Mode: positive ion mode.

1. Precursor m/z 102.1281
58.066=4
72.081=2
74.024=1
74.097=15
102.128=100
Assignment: Tentatively Triethylamine, CCN(CC)CC (C6H15N, [M+H]+). Likely class: Organonitrogen compounds. Retention time: 137 s. Collision energy 35.
Assigned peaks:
102.128 = C6H16N+ (precursor)
74.097 = C4H12N+ (C2H4 lost)
72.081 = C4H10N+ (C2H6 lost)
58.066 = C3H8N+ (C3H8 lost)
Candidates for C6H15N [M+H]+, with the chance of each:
Triethylamine, CCN(CC)CC: 55%
something else: 45%

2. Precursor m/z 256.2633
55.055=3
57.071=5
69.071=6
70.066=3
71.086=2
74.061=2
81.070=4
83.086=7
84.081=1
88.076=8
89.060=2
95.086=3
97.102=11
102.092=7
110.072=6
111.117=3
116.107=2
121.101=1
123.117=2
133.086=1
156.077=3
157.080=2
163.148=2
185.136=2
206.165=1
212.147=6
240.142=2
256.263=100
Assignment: Likely formula C16H33NO ([M+H]+, ion C16H34NO+). Retention time: 137 s. Collision energy 35.
Assigned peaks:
256.263 = C16H34NO+ (precursor)
123.117 = C9H15+ (C7H19NO lost)
121.101 = C9H13+ (C7H21NO lost)
116.107 = C6H14NO+ (C10H20 lost)
111.117 = C8H15+ (C8H19NO lost)
102.092 = C5H12NO+ (C11H22 lost)
97.102 = C7H13+ (C9H21NO lost)
95.086 = C7H11+ (C9H23NO lost)
88.076 = C4H10NO+ (C12H24 lost)
84.081 = C5H10N+ (C11H24O lost)
83.086 = C6H11+ (C10H23NO lost)
81.070 = C6H9+ (C10H25NO lost)
74.061 = C3H8NO+ (C13H26 lost)
71.086 = C5H11+ (C11H23NO lost)
70.066 = C4H8N+ (C12H26O lost)
69.071 = C5H9+ (C11H25NO lost)
57.071 = C4H9+ (C12H25NO lost)
55.055 = C4H7+

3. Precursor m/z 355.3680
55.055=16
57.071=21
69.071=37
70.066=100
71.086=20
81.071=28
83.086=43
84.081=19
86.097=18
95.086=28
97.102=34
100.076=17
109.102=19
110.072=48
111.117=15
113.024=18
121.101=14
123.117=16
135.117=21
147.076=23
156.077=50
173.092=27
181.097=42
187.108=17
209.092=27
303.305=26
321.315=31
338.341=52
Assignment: Tentative composition C22H47N2O+. Retention time: 137 s. Collision energy 35.
Assigned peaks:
135.117 = C10H15+
123.117 = C9H15+
121.101 = C9H13+
111.117 = C8H15+
109.102 = C8H13+
100.076 = C5H10NO+
97.102 = C7H13+
95.086 = C7H11+
86.097 = C5H12N+
84.081 = C5H10N+
83.086 = C6H11+
81.071 = C6H9+
71.086 = C5H11+
70.066 = C4H8N+
69.071 = C5H9+
57.071 = C4H9+
55.055 = C4H7+

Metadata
Source: Bacteroides thetaiotaomicron
Instrument: Thermo Q-Exactive HF
Sample: method: HILIC-HRMS; strain: ATCC 29148; material: microbial cells; treatment: 13C-labelled inulin tracer; time: 24 h
Dataset: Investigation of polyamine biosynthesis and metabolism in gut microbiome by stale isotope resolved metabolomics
